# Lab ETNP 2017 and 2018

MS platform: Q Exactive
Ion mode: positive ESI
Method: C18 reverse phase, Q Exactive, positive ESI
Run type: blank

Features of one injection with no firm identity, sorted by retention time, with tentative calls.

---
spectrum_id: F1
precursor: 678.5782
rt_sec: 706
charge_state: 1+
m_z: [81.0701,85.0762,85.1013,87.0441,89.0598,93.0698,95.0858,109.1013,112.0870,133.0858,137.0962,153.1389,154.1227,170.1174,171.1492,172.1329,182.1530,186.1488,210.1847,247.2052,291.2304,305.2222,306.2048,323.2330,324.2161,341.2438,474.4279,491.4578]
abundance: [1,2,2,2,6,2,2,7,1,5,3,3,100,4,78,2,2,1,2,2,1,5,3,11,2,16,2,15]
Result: Small ions: 171.1492 C9H19N2O+, 154.1227 C9H16NO+, 109.1013 C8H13+, 89.0598 C4H9O2+. Tentative formulas, best first: C40H76N3O5+ (94% of fragment height). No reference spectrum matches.

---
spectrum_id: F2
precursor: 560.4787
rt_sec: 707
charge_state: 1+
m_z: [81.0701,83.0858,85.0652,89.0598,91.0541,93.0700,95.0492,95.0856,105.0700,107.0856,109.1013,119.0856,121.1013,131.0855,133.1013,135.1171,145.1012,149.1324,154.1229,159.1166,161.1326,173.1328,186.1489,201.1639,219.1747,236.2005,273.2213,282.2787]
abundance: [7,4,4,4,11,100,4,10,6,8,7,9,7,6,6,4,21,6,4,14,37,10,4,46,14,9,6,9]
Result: Tentative formulas, best first: C34H62N3O3+ (100% of fragment height). The first would be C34H61N3O3 as [M+H]+. Under C34H62N3O3+: peaks explained: 282.2787 C18H36NO+, 273.2213 C19H29O+, 236.2005 C15H26NO+, 219.1747 C15H23O+, 201.1639 C15H21+, 186.1489 C10H20NO2+, 173.1328 C13H17+, 161.1326 C12H17+, 159.1166 C12H15+, 149.1324 C11H17+, 145.1012 C11H13+, 133.1013 C10H13+, 131.0855 C10H11+, 121.1013 C9H13+, 119.0856 C9H11+, 109.1013 C8H13+, 107.0856 C8H11+, 105.0700 C8H9+, 95.0856 C7H11+, 95.0492 C6H7O+, 93.0700 C7H9+, 91.0541 C7H7+, 85.0652 C5H9O+, 81.0701 C6H9+. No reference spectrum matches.

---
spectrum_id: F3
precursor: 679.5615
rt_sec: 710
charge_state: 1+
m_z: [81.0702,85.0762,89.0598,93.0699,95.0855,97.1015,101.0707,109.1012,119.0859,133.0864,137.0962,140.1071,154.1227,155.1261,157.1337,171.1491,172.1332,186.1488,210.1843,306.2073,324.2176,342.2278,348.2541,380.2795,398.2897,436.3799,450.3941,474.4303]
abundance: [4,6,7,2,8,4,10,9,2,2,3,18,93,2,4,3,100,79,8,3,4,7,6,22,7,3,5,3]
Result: Tentative formulas, best first: C40H75N2O6+ (96% of fragment height). Under C40H75N2O6+: peaks explained: 450.3941 C28H52NO3+, 398.2897 C22H40NO5+, 380.2795 C22H38NO4+, 348.2541 C21H34NO3+, 342.2278 C18H32NO5+, 324.2176 C18H30NO4+, 186.1488 C10H20NO2+, 172.1332 C9H18NO2+, 154.1227 C9H16NO+, 140.1071 C8H14NO+, 109.1012 C8H13+, 101.0707 C4H9N2O+, 95.0855 C7H11+, 85.0762 C4H9N2+. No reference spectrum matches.

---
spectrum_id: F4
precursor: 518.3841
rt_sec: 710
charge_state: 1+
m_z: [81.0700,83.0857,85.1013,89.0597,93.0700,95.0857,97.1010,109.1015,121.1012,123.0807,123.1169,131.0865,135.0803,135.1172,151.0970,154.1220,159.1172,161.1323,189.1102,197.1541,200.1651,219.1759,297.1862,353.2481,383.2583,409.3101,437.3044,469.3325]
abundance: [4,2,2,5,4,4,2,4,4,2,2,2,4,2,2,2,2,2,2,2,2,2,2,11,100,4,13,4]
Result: Tentative composition C31H52NO5+. Another ion of the same compound would help confirm this. Some main peaks are unassigned, so the spectrum may be mixed.

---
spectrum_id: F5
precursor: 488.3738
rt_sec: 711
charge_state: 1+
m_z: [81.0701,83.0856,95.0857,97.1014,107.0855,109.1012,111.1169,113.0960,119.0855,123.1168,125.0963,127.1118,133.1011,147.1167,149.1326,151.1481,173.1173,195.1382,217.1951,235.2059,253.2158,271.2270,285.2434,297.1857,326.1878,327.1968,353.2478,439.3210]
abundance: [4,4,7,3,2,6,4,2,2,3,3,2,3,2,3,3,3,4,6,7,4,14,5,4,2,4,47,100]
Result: C30H50NO4+; most likely C30H46O4 as [M+NH4]+. No structure assigned.
Peaks: m/z 81.0701 C6H9+; m/z 83.0856 C6H11+; m/z 95.0857 C7H11+; m/z 109.1012 C8H13+; m/z 195.1382 C12H19O2+; m/z 217.1951 C16H25+; m/z 235.2059 C16H27O+; m/z 253.2158 C16H29O2+; m/z 271.2270 C16H31O3+; m/z 285.2434 C17H33O3+; m/z 439.3210 C29H43O3+ (loss of CH7NO)

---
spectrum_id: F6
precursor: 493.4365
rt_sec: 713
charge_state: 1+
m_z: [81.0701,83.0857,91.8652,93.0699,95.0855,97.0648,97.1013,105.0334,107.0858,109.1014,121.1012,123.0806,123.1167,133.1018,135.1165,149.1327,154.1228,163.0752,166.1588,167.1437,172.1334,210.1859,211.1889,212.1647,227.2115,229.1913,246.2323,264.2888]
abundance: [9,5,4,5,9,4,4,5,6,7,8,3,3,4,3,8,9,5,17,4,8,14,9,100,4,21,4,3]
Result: Tentative composition C30H57N2O3+.
Peaks: m/z 81.0701 C6H9+; m/z 83.0857 C6H11+; m/z 93.0699 C7H9+; m/z 95.0855 C7H11+; m/z 97.0648 C6H9O+; m/z 105.0334 C7H5O+; m/z 107.0858 C8H11+; m/z 109.1014 C8H13+; m/z 121.1012 C9H13+; m/z 149.1327 C11H17+; m/z 154.1228 C9H16NO+; m/z 163.0752 C10H11O2+; m/z 166.1588 C11H20N+; m/z 167.1437 C11H19O+; m/z 172.1334 C9H18NO2+; m/z 210.1859 C13H24NO+; m/z 212.1647 C12H22NO2+; m/z 229.1913 C12H25N2O2+

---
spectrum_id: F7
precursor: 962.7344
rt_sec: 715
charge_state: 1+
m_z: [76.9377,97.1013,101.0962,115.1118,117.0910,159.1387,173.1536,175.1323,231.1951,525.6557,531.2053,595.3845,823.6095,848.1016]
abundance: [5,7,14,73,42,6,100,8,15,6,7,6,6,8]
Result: Tentative composition C49H104NO16+.
Ranked candidates for C49H100O16 [M+NH4]+: CCCCOCC(C)OCC(C)OCC(C)OCC(C)OCC(C)OCC(C)OCC(C)OCC(C)OCC(C)OCC(C)OCC(C)OCC(C)OCC(C)OCC(C)OCC(C)O (in silico), p=0.13; something else, p=0.87
Peaks: m/z 97.1013 C7H13+; m/z 101.0962 C6H13O+; m/z 115.1118 C7H15O+; m/z 117.0910 C6H13O2+; m/z 159.1387 C9H19O2+; m/z 173.1536 C10H21O2+; m/z 175.1323 C9H19O3+; m/z 231.1951 C13H27O3+

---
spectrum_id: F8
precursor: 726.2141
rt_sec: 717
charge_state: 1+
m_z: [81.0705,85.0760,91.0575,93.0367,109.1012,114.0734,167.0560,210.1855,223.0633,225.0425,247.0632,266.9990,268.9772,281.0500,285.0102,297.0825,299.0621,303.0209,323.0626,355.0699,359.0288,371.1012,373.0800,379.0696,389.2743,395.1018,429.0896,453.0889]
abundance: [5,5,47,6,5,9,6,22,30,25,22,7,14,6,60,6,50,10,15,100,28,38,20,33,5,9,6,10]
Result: Small ions: 167.0560 C6H7N4O2+, 109.1012 C8H13+, 85.0760 C4H9N2+. No confident formula. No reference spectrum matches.
